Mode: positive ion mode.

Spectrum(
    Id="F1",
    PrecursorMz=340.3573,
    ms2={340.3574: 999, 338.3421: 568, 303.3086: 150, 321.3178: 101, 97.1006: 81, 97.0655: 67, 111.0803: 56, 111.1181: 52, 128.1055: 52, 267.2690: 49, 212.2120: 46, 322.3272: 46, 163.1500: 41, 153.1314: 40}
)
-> Ion formula probably C22H46NO+. Observed at 533 s.

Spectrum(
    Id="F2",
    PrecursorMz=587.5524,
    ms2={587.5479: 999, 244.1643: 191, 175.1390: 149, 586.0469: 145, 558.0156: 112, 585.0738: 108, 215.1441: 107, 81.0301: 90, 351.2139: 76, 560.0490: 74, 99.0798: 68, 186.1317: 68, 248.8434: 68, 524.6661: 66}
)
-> Ion formula probably C36H72N2NaO2+. Another ion of the same compound would help confirm this. Observed at 542 s.

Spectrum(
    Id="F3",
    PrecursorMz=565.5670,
    ms2={565.5659: (999, "C36H73N2O2+ (precursor)"), 310.3097: (563, "C20H40NO+"), 282.2799: (440, "C18H36NO+"), 327.3374: (206, "C20H43N2O+"), 117.0910: (137, "C6H13O2+"), 311.3114: 128, 283.2817: 112, 562.3237: 103, 299.3036: (87, "C18H39N2O+"), 281.2987: 79, 186.1301: 67, 563.3671: 66, 81.0310: 54, 244.1675: 54}
)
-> Ion formula probably C36H73N2O2+. Likely class: Fatty Acyls. Estimated probability 0.63. Observed at 535 s.
Ranked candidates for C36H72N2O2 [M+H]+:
N-[2-(hexadecanoylamino)ethyl]octadecanamide, CCCCCCCCCCCCCCCCCC(=O)NCCNC(=O)CCCCCCCCCCCCCCC 20%
N-[4-(hexadecanoylamino)butyl]hexadecanamide, CCCCCCCCCCCCCCCC(=O)NCCCCNC(=O)CCCCCCCCCCCCCCC 19%
none of these 61%

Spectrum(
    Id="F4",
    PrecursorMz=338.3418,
    ms2={338.3420: (999, "C22H44NO+ (precursor)"), 321.3163: (215, "C22H41O+ (loss of NH3)"), 97.1005: (62, "C7H13+"), 303.3043: (61, "C22H39+ (loss of H2O + NH3)"), 83.0854: (43, "C6H11+"), 322.3209: 42, 128.1082: 38, 95.0832: 32, 142.1229: (28, "C8H16NO+ (loss of C14H28)"), 111.1167: (27, "C8H15+"), 149.1339: 25, 109.1017: (24, "C8H13+"), 121.1012: (24, "C9H13+"), 184.1686: (23, "C11H22NO+ (loss of C11H22)")}
)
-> A weak lead: FA 22:1 amide, C22H43NO, [M+H]+. Estimated probability 0.50. Observed at 503 s.

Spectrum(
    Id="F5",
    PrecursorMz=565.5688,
    ms2={282.2780: (999, "C18H36NO+"), 310.3119: 801, 565.5668: (458, "C36H73N2O2+ (precursor)"), 327.3363: (249, "C20H43N2O+"), 309.3273: (177, "C20H41N2+"), 311.3102: 115, 283.2820: 110, 300.3090: 110, 117.0874: 99, 299.3024: 95, 247.8254: 81, 284.2861: 74, 328.3503: 67, 563.3740: 67}
)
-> Likely N-[2-(hexadecanoylamino)ethyl]octadecanamide, CCCCCCCCCCCCCCCCCC(=O)NCCNC(=O)CCCCCCCCCCCCCCC or a close isomer (C36H72N2O2, [M+H]+). This scan alone may not settle the call. Estimated probability 0.73. Observed at 533 s.
Ranked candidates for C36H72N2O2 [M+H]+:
N-[2-(hexadecanoylamino)ethyl]octadecanamide, CCCCCCCCCCCCCCCCCC(=O)NCCNC(=O)CCCCCCCCCCCCCCC 73%
none of these 27%

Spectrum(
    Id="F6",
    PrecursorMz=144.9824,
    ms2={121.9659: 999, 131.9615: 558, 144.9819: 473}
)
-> Likely inorganic or metal-containing ion. Estimated probability 0.80. Observed at 527 s.

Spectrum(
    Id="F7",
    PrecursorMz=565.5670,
    ms2={282.2807: 999, 565.5679: (899, "C36H73N2O2+ (precursor)"), 310.3105: (822, "C20H40NO+"), 311.3187: 286, 327.3347: (258, "C20H43N2O+"), 562.3304: 190, 283.2835: 149, 299.3062: (147, "C18H39N2O+"), 328.3388: 117, 281.2946: (105, "C18H37N2+"), 408.2486: 100, 81.0298: 94, 300.3091: 94, 458.8195: 94}
)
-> Likely formula C36H72N2O2 ([M+H]+, ion C36H73N2O2+). Estimated probability 0.80. Observed at 532 s.
Ranked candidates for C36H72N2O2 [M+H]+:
N-[4-(hexadecanoylamino)butyl]hexadecanamide, CCCCCCCCCCCCCCCC(=O)NCCCCNC(=O)CCCCCCCCCCCCCCC 20%
N-[2-(hexadecanoylamino)ethyl]octadecanamide, CCCCCCCCCCCCCCCCCC(=O)NCCNC(=O)CCCCCCCCCCCCCCC 18%
none of these 62%

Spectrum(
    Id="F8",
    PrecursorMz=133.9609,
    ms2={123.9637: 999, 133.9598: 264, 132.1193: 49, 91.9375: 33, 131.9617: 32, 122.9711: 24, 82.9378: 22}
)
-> Likely inorganic or metal-containing ion. Estimated probability 0.80. Observed at 499 s.

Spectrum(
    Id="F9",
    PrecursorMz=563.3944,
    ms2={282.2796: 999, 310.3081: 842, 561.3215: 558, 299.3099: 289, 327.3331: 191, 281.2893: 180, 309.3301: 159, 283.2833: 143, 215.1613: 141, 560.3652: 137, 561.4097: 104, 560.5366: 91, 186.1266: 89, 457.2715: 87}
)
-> Ion formula probably C33H55O7+. This scan alone may not settle the call. Some main peaks are unassigned, so the spectrum may be mixed. Observed at 531 s.

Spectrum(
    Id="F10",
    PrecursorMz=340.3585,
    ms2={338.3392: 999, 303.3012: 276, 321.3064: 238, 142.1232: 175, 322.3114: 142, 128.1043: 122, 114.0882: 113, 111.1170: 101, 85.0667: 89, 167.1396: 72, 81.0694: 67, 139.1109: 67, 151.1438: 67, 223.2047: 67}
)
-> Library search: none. Tentative formulas, best first: C22H46NO+ (36% of fragment height). Observed at 532 s.

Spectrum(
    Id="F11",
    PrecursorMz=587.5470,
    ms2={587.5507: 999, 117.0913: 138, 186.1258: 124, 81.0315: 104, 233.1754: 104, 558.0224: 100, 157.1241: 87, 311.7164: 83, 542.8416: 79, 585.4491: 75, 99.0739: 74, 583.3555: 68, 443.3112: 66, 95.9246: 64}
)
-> The ion is C36H72N2NaO2+. Another ion of the same compound would help confirm this. Observed at 540 s.

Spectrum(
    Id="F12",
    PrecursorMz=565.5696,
    ms2={282.2799: (999, "C18H36NO+"), 310.3109: (998, "C20H40NO+"), 565.5634: (939, "C36H73N2O2+ (precursor)"), 283.2834: 350, 299.3067: (221, "C18H39N2O+"), 327.3394: 182, 309.3271: (172, "C20H41N2+"), 311.3124: 162, 281.2934: (160, "C18H37N2+"), 563.3949: 157, 562.3286: 140, 117.0947: 111, 186.1223: 95, 228.8910: 61}
)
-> Likely N-[2-(hexadecanoylamino)ethyl]octadecanamide, CCCCCCCCCCCCCCCCCC(=O)NCCNC(=O)CCCCCCCCCCCCCCC or a close isomer (C36H72N2O2, [M+H]+). This scan alone may not settle the call. Estimated probability 0.71. Observed at 536 s.
Ranked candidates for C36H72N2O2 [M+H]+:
N-[2-(hexadecanoylamino)ethyl]octadecanamide, CCCCCCCCCCCCCCCCCC(=O)NCCNC(=O)CCCCCCCCCCCCCCC 71%
none of these 29%

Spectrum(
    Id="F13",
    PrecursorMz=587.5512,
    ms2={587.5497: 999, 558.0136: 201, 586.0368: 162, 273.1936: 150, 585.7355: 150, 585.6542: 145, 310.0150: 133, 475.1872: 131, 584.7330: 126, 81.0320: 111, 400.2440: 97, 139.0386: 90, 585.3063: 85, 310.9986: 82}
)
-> Ion formula probably C36H72N2NaO2+. Another ion of the same compound would help confirm this. Observed at 539 s.

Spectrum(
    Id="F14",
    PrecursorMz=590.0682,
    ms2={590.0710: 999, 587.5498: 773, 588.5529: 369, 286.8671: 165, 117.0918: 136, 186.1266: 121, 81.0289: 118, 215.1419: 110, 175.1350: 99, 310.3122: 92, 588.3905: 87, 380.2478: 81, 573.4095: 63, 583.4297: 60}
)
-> Likely inorganic or metal-containing ion. This scan alone may not settle the call. Estimated probability 0.76. Observed at 541 s.

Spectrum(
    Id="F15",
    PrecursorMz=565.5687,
    ms2={565.5659: (999, "C36H73N2O2+ (precursor)"), 282.2801: (500, "C18H36NO+"), 310.3106: (467, "C20H40NO+"), 327.3379: (166, "C20H43N2O+"), 281.2954: (127, "C18H37N2+"), 117.0905: (122, "C6H13O2+"), 283.2813: 120, 311.3171: 108, 299.3071: 97, 309.3257: (84, "C20H41N2+"), 175.1323: 63, 300.3059: 46, 563.3870: 30, 328.3369: 28}
)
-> Likely N-[2-(hexadecanoylamino)ethyl]octadecanamide, CCCCCCCCCCCCCCCCCC(=O)NCCNC(=O)CCCCCCCCCCCCCCC or a close isomer (C36H72N2O2, [M+H]+). Estimated probability 0.71. Observed at 543 s.
Ranked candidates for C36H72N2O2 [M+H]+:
N-[2-(hexadecanoylamino)ethyl]octadecanamide, CCCCCCCCCCCCCCCCCC(=O)NCCNC(=O)CCCCCCCCCCCCCCC 71%
none of these 29%

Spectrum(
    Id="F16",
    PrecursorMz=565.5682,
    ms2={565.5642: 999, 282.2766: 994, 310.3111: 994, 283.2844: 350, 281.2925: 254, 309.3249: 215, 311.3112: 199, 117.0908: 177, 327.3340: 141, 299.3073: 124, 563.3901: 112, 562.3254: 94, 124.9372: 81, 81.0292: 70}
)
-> The ion is C36H73N2O2+. This scan alone may not settle the call. Observed at 537 s.

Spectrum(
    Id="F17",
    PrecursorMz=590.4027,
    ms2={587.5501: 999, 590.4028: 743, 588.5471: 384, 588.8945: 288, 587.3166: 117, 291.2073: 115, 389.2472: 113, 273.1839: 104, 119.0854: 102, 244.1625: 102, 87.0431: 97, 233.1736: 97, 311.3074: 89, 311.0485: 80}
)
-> Ion formula probably C32H57NNaO7+. Another ion of the same compound would help confirm this. Observed at 540 s.

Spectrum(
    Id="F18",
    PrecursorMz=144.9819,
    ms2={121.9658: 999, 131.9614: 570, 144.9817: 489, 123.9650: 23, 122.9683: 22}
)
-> Likely inorganic or metal-containing ion. Estimated probability 0.80. Observed at 524 s.

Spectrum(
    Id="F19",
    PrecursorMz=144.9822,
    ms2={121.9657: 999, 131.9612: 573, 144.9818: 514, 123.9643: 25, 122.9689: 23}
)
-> Likely inorganic or metal-containing ion. Estimated probability 0.80. Observed at 526 s.

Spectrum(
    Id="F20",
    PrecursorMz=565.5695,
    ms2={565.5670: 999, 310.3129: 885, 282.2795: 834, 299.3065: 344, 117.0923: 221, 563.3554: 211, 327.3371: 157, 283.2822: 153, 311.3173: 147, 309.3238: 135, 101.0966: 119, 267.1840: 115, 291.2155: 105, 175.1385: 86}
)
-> Ion formula probably C36H73N2O2+. This scan alone may not settle the call. Observed at 531 s.

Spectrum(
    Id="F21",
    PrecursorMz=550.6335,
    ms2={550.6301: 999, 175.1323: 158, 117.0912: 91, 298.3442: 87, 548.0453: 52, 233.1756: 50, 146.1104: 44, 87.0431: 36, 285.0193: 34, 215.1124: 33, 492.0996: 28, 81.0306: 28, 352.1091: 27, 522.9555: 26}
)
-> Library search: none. Formula: undetermined. Observed at 533 s.

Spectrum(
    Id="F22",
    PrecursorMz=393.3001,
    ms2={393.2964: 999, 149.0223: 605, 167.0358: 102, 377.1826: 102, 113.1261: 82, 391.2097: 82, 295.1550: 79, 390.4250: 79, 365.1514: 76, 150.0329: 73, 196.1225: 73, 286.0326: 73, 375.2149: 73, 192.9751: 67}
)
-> The ion is C22H42NaO4+. This scan alone may not settle the call. Observed at 501 s.

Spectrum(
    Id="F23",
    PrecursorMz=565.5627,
    ms2={565.5649: (999, "C36H73N2O2+ (precursor)"), 310.3096: (929, "C20H40NO+"), 282.2791: (850, "C18H36NO+"), 299.3024: 248, 327.3343: (247, "C20H43N2O+"), 281.3004: 164, 311.3148: 155, 283.2816: 120, 563.3758: 95, 562.3311: 83, 117.0909: (74, "C6H13O2+"), 204.1513: 66, 103.0535: (60, "C8H7+"), 233.1740: 60}
)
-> [M+H]+ of C36H72N2O2; a weak lead is N-[2-(hexadecanoylamino)ethyl]octadecanamide, CCCCCCCCCCCCCCCCCC(=O)NCCNC(=O)CCCCCCCCCCCCCCC or something close to it. This scan alone may not settle the call. Estimated probability 0.65. Observed at 539 s.
Ranked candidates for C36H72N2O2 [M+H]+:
N-[2-(hexadecanoylamino)ethyl]octadecanamide, CCCCCCCCCCCCCCCCCC(=O)NCCNC(=O)CCCCCCCCCCCCCCC 65%
none of these 35%

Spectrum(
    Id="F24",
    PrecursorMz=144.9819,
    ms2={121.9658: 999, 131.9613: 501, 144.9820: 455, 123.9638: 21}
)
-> Likely inorganic or metal-containing ion. Estimated probability 0.80. Observed at 511 s.

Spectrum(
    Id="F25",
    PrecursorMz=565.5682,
    ms2={310.3093: (999, "C20H40NO+"), 282.2776: (909, "C18H36NO+"), 565.5690: (606, "C36H73N2O2+ (precursor)"), 283.2788: 186, 311.3094: 174, 562.3349: 141, 309.3266: (127, "C20H41N2+"), 299.3066: (122, "C18H39N2O+"), 327.3411: 97, 228.8221: 83, 563.3916: 83, 281.2996: 82, 81.0306: 78, 117.0905: (78, "C6H13O2+")}
)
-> Ion formula probably C36H73N2O2+. Estimated probability 0.58. Observed at 533 s.
Ranked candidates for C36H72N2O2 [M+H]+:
N-[2-(hexadecanoylamino)ethyl]octadecanamide, CCCCCCCCCCCCCCCCCC(=O)NCCNC(=O)CCCCCCCCCCCCCCC 37%
N-[4-(hexadecanoylamino)butyl]hexadecanamide, CCCCCCCCCCCCCCCC(=O)NCCCCNC(=O)CCCCCCCCCCCCCCC 5%
none of these 58%

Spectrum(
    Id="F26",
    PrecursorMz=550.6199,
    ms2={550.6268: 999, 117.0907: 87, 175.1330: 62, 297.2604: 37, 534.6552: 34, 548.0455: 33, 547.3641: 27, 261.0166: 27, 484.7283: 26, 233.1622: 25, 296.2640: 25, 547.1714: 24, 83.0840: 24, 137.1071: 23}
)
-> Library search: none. Formula: undetermined. Observed at 534 s.

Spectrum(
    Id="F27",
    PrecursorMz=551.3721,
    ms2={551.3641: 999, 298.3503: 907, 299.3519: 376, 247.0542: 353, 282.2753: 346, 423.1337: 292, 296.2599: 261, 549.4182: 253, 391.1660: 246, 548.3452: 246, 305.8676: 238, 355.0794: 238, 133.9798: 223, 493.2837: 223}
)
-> Ion formula probably C33H52NaO5+. Another ion of the same compound would help confirm this. Observed at 521 s.

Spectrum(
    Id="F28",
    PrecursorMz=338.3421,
    ms2={338.3416: (999, "C22H44NO+ (precursor)"), 321.3162: (142, "C22H41O+ (loss of NH3)"), 303.3052: (60, "C22H39+ (loss of H2O + NH3)"), 97.1012: (43, "C7H13+"), 322.3190: 34, 83.0853: (33, "C6H11+"), 95.0849: (33, "C7H11+"), 111.1163: (33, "C8H15+"), 81.0700: (31, "C6H9+"), 114.0908: (31, "C6H12NO+"), 100.0750: (27, "C5H10NO+"), 149.1332: (26, "C11H17+ (loss of C11H27NO)"), 240.2340: 24, 128.1071: (22, "C7H14NO+")}
)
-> A weak lead: FA 22:1 amide, C22H43NO, [M+H]+. Estimated probability 0.51. Observed at 501 s.

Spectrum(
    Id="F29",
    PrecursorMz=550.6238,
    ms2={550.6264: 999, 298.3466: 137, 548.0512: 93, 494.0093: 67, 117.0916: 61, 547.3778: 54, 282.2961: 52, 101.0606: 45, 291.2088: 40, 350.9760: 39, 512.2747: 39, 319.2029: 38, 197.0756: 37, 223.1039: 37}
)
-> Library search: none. Formula: undetermined. Observed at 527 s.

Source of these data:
Acquired on: maXis
Study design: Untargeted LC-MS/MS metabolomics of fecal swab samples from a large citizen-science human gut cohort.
Run type: blank
Project: AmericanGut3K dataset
Keywords: Fecal
Accession: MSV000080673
